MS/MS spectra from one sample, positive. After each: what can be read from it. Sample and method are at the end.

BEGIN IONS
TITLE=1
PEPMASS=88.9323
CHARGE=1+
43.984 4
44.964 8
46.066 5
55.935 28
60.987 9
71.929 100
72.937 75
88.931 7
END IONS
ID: Likely inorganic or metal-containing ion. Confidence 0.80.

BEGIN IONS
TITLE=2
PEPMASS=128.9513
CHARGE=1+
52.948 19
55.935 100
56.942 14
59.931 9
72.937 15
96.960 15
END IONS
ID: Likely inorganic or metal-containing ion. Confidence 0.80.

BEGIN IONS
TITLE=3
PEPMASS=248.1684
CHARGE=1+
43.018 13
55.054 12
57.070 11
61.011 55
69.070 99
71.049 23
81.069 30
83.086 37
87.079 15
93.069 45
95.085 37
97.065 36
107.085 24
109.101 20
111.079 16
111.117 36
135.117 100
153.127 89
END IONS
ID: Best ion formula, uncertain: C12H26NO2S+. This ion alone may not settle the call. Confidence 0.87.

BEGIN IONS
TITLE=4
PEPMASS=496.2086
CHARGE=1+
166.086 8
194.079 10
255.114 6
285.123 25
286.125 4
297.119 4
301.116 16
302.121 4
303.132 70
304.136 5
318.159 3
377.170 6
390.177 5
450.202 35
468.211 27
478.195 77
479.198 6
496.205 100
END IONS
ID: Mass differences fit CH2O2 to 450.202. Fragment formulas: 478.195 C26H28N3O6+, 468.211 C25H30N3O6+, 450.202 C25H28N3O5+, 303.132 C16H19N2O4+, 285.123 C16H17N2O3+, 166.086 C9H12NO2+. Ion C26H30N3O7+, likely [M+H]+ of C26H29N3O7; structure open. Confidence 0.86.

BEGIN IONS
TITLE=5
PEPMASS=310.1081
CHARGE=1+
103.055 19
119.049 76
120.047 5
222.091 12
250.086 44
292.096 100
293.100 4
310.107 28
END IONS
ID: Mass differences fit H2O to 292.096, C2H4O2 to 250.086. Fragment formulas: 292.096 C18H14NO3+, 250.086 C16H12NO2+, 119.049 C8H7O+. [M+H]+ of C18H15NO4; best candidate, uncertain: O=C(O)CCc1nc(-c2ccc(O)cc2)c(-c2ccccc2)o1. Confidence 0.54.
Structure candidates for C18H15NO4 [M+H]+, most likely first: 54% O=C(O)CCc1nc(-c2ccc(O)cc2)c(-c2ccccc2)o1 | 11% O=C(O)CCc1nc(-c2ccccc2)c(-c2ccc(O)cc2)o1 | 35% none of these

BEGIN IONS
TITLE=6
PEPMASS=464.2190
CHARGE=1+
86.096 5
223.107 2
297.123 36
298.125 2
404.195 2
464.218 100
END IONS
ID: Main product ions: 404.195 C24H26N3O3+, 297.123 C17H17N2O3+, 223.107 C11H15N2O3+, 86.096 C5H12N+. Ion C26H30N3O5+, likely [M+H]+ of C26H29N3O5; structure open. Likely class: Tetrapyrroles and derivatives. Confidence 0.82.

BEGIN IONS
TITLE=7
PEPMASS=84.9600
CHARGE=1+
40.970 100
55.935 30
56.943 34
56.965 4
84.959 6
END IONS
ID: Likely inorganic or metal-containing ion. Confidence 0.80.

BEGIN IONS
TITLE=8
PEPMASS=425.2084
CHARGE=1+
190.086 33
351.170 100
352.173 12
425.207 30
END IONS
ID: Fragments: 351.170 C21H23N2O3+, 190.086 C11H12NO2+. Likely benazepril, CCOC(=O)C(CCc1ccccc1)NC1CCc2ccccc2N(CC(=O)O)C1=O or a close isomer (C24H28N2O5, [M+H]+). Likely class: Carboxylic acids and derivatives. Confidence 0.88.
Structure candidates for C24H28N2O5 [M+H]+, most likely first: 88% benazepril, CCOC(=O)C(CCc1ccccc1)NC1CCc2ccccc2N(CC(=O)O)C1=O | 12% none of these

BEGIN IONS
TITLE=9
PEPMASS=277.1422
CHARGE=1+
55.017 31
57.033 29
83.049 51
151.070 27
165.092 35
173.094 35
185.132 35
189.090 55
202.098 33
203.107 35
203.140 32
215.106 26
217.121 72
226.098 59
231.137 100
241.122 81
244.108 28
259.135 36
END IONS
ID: Mass differences fit CH2O2 to 231.137, C2H4O2 to 217.121, C2H2O3 to 203.140. Ion C16H21O4+, likely [M+H]+ of C16H20O4; structure open. A better scan would help confirm this. Confidence 0.77.
Structure candidates, most likely first: 19% CC1=C(C)C(=O)C(CCC2(C)CCC(=O)O2)=C(C)C1=O as [M+H]+ | 15% CC(=CCC1=C(C)C(=O)C(C)=C(C)C1=O)CCC(=O)O as [M+H]+ | 6% Tocopheronic acid, CC1=C(C)C(=O)C(CCC(C)(O)CCC(=O)O)=C(C)C1=O as [M+H-H2O]+ | 60% none of these

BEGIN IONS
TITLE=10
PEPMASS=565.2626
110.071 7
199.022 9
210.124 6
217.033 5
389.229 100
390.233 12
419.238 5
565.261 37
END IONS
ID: Mass differences fit C6H8O6 to 389.229. Ion C27H42NaO11+, likely [M+Na]+ of C27H42O11; structure open. This ion alone may not settle the call. Confidence 0.86.

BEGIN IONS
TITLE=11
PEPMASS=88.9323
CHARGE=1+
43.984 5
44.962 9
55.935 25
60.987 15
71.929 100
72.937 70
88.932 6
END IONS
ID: Likely inorganic or metal-containing ion. Confidence 0.80.

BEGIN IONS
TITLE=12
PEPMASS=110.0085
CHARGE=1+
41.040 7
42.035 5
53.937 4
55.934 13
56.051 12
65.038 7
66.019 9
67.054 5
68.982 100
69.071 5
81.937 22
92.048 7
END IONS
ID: Likely inorganic or metal-containing ion. Confidence 0.80.

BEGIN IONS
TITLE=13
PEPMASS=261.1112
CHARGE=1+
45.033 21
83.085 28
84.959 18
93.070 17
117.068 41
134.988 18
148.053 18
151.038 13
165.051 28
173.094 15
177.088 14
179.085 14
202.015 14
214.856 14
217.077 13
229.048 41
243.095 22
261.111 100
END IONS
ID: Fragments with one fitting formula: 93.070 C7H9+, 83.085 C6H11+, 45.033 C2H5O+. No confident formula. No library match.

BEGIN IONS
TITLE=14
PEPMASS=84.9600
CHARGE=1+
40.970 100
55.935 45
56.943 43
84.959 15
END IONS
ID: Likely inorganic or metal-containing ion. Confidence 0.80.

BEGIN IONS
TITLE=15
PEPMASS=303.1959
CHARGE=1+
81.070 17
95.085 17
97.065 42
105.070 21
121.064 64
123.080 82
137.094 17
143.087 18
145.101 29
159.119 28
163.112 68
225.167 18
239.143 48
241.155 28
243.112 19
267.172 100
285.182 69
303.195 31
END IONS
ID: Fragments with one fitting formula: 163.112 C11H15O+, 145.101 C11H13+, 105.070 C8H9+, 97.065 C6H9O+, 95.085 C7H11+, 81.070 C6H9+. No confident formula. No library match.

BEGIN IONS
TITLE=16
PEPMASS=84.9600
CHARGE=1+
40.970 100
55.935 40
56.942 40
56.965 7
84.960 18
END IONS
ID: Likely inorganic or metal-containing ion. Confidence 0.80.

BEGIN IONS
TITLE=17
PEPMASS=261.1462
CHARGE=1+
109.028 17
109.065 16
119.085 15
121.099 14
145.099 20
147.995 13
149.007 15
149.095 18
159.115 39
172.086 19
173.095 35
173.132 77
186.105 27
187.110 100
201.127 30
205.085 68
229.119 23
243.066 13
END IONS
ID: Mass differences fit CH4O to 229.119. Best ion formula, uncertain: C14H22NaO3+. A better scan would help confirm this.

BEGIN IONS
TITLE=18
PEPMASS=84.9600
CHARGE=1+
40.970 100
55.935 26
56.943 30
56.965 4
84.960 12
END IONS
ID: Likely inorganic or metal-containing ion. Confidence 0.80.

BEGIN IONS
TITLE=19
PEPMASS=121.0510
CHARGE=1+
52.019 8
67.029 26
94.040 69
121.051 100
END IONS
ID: Mass differences fit HCN to 94.040. Fragments: 94.040 C4H4N3+, 67.029 C3H3N2+. [M+H]+ of C5H4N4, probably Purine, c1ncc2nc[nH]c2n1. Confidence 0.85.
Structure candidates for C5H4N4 [M+H]+, most likely first: 85% Purine, c1ncc2nc[nH]c2n1 | 15% none of these

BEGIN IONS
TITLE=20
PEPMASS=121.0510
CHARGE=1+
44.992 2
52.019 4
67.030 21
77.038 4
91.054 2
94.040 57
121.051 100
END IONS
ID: Mass differences fit HCN to 94.040. Fragment formulas: 94.040 C4H4N3+, 67.030 C3H3N2+. [M+H]+ of C5H4N4, probably Purine, c1ncc2nc[nH]c2n1. Confidence 0.85.
Structure candidates for C5H4N4 [M+H]+, most likely first: 85% Purine, c1ncc2nc[nH]c2n1 | 15% none of these

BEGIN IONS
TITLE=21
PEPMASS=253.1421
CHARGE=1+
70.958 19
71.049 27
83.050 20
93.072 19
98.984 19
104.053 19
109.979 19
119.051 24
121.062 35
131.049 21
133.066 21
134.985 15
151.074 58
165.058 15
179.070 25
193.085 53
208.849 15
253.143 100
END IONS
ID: Fragments with one fitting formula: 83.050 C5H7O+. No confident formula. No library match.

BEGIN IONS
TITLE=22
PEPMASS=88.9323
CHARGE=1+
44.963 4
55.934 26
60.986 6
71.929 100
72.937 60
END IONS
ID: Likely inorganic or metal-containing ion. Confidence 0.80.

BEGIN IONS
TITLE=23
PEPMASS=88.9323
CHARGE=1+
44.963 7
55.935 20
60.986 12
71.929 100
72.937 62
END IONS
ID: Likely inorganic or metal-containing ion. Confidence 0.80.

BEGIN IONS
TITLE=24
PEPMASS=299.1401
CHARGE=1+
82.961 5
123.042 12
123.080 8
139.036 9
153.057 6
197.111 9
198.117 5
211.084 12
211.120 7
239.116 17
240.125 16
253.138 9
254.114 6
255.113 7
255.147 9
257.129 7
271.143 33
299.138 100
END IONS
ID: Mass differences fit C2H2O to 257.129. Peaks explained: 271.143 C16H19N2O2+, 123.080 C8H11O+. Best ion formula, uncertain: C17H19N2O3+.

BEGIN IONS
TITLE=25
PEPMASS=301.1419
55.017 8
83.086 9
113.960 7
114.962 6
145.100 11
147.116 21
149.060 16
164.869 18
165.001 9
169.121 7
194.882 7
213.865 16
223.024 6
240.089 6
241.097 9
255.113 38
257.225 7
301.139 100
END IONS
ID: Fragments with one fitting formula: 83.086 C6H11+, 55.017 C3H3O+. No confident formula. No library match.

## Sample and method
Sample origin: Homo sapiens
Acquired on: 6545 Q-TOF LC/MS
Dose: 40 uL injection
Study: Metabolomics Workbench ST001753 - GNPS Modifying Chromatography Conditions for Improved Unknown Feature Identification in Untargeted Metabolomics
Keywords: GNPS
